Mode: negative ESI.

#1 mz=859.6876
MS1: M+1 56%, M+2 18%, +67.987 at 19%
strong (>30%): 799.6665 [C46H92N2O6P- loss of C2H4O2]
medium (5-30%): 168.0423 [C4H11NO4P-]
Interpretation: Probably SM 42:1;O2, C47H95N2O6P, as [M+HCOO]-. (p = 0.74). RT 583 s. CE 35.

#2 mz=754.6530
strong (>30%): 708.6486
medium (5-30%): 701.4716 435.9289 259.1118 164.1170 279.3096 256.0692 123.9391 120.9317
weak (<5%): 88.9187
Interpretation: Formula: undetermined. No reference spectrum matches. The spectrum may be mixed. RT 585 s. CE 35.

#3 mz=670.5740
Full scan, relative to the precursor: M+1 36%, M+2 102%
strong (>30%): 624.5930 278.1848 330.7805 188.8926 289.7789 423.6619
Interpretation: Likely inorganic or metal-containing ion. (p = 0.65). RT 578 s. CE 35.

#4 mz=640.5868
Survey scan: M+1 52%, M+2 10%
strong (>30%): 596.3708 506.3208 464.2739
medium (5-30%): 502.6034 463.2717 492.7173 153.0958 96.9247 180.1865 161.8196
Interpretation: Composition C39H78NO5-; not identified further. A better scan would help confirm this. Some main peaks are unassigned, so the spectrum may be mixed. RT 582 s. CE 35.

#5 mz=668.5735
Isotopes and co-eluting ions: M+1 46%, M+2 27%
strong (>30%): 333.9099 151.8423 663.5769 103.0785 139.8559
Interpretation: Likely inorganic or metal-containing ion. (p = 0.65). RT 584 s. CE 35.

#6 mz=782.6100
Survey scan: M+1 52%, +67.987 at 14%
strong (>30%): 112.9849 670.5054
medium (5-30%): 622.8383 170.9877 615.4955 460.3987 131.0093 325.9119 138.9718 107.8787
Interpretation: Ion formula probably C43H85NNaO9-. Another ion of the same compound would help confirm this. RT 581 s. CE 35.

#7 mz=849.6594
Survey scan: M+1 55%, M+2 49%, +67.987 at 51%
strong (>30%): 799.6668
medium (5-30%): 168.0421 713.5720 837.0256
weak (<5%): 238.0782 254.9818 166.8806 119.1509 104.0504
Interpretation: Ion formula probably C47H95ClN2O6P-. RT 581 s. CE 35.

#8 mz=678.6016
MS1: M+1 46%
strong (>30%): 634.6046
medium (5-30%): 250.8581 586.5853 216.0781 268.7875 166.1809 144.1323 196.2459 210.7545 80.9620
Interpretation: Likely inorganic or metal-containing ion. (p = 0.65). RT 581 s. CE 35.

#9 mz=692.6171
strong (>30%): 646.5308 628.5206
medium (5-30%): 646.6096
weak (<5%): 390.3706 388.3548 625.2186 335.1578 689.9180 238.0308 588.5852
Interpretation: Composition C43H82NO5-; not identified further. Some main peaks are unassigned, so the spectrum may be mixed. The spectrum may be mixed. RT 585 s. CE 35.

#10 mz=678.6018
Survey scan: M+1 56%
strong (>30%): 634.6113 [C41H80NO3- loss of CO2]
medium (5-30%): 376.3564 [C25H46NO-] 299.1759 587.6368 194.1860 96.0778 80.0690 335.3044 123.9934
Interpretation: Ion formula probably C42H80NO5-. A better scan would help confirm this. (p = 0.69). RT 584 s. CE 35.

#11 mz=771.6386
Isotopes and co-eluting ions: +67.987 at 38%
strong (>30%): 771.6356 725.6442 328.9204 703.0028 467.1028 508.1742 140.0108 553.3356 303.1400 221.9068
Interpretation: Ion formula probably C44H88N2O6P-. A better scan would help confirm this. Some main peaks are unassigned, so the spectrum may be mixed. RT 586 s. CE 35.

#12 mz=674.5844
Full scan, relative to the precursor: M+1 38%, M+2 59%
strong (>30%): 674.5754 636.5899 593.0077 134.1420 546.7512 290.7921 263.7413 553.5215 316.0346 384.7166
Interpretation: Likely inorganic or metal-containing ion. (p = 0.65). RT 577 s. CE 35.

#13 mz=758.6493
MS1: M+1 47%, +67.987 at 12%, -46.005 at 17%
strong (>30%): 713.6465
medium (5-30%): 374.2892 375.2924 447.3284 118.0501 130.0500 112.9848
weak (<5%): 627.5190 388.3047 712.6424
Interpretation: Ion formula probably C44H88NO8-. A better scan would help confirm this. Some main peaks are unassigned, so the spectrum may be mixed. RT 584 s. CE 35.

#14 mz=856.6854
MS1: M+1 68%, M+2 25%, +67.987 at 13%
strong (>30%): 810.6796 [C48H92NO8- loss of CH2O2]
medium (5-30%): 648.6277 [C42H82NO3-] 452.4536 451.4499 [C30H59O2-] 562.2605 284.7822 245.2024 379.7339 605.1266 603.9139
Interpretation: Ion formula probably C49H94NO10-. (p = 0.80). RT 586 s. CE 35.

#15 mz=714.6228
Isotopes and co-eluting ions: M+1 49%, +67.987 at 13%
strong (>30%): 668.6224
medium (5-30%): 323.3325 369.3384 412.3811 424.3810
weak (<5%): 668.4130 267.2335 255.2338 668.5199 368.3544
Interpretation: Ion formula probably C42H84NO7-. A better scan would help confirm this. RT 581 s. CE 35.

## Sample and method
Sample origin: Homo sapiens
MS platform: Obitrap ID-X Tribrid
Study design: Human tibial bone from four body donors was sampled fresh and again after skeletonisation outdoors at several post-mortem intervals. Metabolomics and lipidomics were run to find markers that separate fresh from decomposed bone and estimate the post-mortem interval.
Material: tibial bone
Decomposition stage: Skeletonised
Clinical group: deceased body donor
Time: 872 days post-mortem
Method: HILIC, negative ESI, metabolomics
Title: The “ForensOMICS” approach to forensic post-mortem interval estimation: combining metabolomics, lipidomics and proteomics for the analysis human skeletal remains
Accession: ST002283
